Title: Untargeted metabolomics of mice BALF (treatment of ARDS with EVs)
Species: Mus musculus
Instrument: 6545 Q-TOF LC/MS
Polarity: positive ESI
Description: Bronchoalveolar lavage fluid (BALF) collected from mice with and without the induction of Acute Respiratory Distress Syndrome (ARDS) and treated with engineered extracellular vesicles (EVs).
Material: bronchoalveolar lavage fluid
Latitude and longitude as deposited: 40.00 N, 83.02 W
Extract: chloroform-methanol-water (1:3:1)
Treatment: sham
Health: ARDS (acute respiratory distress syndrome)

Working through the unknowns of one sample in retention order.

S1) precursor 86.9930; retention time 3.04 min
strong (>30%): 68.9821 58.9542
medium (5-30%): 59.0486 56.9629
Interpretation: Likely inorganic or metal-containing ion. A better scan would help confirm this. (p = 0.78)

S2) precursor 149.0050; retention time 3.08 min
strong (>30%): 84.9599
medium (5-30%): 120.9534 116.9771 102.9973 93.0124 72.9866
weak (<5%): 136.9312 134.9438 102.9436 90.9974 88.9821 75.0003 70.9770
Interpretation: Likely inorganic or metal-containing ion. (p = 0.80)

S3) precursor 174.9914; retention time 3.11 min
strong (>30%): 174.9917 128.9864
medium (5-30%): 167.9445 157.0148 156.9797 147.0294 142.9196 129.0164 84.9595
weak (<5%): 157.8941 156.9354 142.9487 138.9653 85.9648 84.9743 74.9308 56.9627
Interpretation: Likely inorganic or metal-containing ion. (p = 0.65)

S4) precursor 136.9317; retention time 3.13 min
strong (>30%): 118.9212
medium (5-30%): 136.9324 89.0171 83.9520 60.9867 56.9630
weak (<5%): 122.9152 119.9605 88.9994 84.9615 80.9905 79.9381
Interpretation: Likely inorganic or metal-containing ion. (p = 0.80)

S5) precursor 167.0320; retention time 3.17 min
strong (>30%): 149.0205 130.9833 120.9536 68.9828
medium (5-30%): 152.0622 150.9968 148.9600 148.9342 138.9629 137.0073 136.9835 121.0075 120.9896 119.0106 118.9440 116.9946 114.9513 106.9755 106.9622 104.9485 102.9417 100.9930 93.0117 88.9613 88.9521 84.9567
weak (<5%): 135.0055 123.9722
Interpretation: Likely inorganic or metal-containing ion. (p = 0.80)

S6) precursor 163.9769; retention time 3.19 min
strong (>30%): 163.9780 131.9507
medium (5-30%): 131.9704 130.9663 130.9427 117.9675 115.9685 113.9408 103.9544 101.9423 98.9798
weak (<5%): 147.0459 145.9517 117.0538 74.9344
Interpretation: Likely inorganic or metal-containing ion. (p = 0.80)

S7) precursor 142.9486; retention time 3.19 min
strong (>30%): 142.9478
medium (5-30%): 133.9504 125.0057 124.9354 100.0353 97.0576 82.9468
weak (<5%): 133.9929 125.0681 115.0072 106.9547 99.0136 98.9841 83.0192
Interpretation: Likely inorganic or metal-containing ion. A better scan would help confirm this. (p = 0.78)

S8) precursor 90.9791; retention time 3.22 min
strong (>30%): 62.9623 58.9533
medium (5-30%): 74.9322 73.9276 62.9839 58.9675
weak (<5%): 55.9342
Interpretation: Likely inorganic or metal-containing ion. (p = 0.80)
